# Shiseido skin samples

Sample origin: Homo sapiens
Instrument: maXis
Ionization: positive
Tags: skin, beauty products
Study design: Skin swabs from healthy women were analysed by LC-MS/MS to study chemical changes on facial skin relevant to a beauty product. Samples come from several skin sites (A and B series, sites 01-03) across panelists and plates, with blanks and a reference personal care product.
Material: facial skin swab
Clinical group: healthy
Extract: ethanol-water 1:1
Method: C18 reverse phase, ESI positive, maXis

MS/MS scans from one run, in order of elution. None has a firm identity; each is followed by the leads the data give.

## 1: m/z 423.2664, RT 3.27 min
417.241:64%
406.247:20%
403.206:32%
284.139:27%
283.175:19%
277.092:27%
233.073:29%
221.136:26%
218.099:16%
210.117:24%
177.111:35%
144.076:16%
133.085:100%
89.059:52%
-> Low-mass fragments fit 89.059 C4H9O2+.

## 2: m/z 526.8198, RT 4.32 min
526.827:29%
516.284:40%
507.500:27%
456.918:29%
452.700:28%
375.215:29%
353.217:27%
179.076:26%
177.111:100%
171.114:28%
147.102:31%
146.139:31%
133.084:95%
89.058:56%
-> Low-mass fragments fit 146.139 C5H16N5+, 89.058 C4H9O2+.

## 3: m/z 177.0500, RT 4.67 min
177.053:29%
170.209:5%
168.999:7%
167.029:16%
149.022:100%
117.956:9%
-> Not annotated.

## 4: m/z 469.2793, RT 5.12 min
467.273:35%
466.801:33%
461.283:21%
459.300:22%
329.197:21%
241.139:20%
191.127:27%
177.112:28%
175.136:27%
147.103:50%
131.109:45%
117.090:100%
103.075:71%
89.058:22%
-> Low-mass fragments fit 131.109 C7H15O2+, 89.058 C4H9O2+.

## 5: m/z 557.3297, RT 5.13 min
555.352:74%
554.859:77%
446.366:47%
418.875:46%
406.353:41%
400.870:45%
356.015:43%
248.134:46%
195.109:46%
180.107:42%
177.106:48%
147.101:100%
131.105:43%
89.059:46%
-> Ion formula probably C29H49O10+. Another ion of the same compound would help confirm this.

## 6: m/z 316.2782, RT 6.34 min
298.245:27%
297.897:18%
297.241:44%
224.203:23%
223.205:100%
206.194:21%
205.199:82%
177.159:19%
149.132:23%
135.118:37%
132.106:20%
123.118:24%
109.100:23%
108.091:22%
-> Low-mass fragments fit 135.118 C10H15+, 123.118 C9H15+.

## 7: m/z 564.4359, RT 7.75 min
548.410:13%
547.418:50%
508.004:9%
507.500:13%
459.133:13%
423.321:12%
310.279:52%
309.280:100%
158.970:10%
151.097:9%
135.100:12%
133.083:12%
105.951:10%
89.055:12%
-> Low-mass fragments fit 135.100 C6H15O3+. Tentative formulas, best first: C30H63NO6P+ (score 0.10, explains 60%).

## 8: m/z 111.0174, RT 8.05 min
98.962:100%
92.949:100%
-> Likely inorganic or metal-containing ion. (p = 0.80)

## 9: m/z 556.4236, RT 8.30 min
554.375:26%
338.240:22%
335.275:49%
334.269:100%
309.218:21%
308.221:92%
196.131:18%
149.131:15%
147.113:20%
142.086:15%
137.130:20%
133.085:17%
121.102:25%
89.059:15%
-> Low-mass fragments fit 89.059 C4H9O2+.

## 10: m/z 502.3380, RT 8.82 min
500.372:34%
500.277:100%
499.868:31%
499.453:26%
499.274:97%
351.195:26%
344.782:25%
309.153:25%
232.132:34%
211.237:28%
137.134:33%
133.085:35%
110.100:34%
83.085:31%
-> Low-mass fragments fit 137.134 C10H17+, 83.085 C6H11+.

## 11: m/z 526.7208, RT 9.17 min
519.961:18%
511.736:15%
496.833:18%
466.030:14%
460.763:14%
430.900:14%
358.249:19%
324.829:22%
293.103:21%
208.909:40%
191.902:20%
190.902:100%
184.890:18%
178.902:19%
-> Likely inorganic or metal-containing ion. A better scan would help confirm this. (p = 0.56)

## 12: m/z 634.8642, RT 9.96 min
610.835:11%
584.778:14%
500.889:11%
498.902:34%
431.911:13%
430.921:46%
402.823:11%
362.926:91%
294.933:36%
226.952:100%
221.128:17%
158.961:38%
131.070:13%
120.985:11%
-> Likely inorganic or metal-containing ion. (p = 0.80)
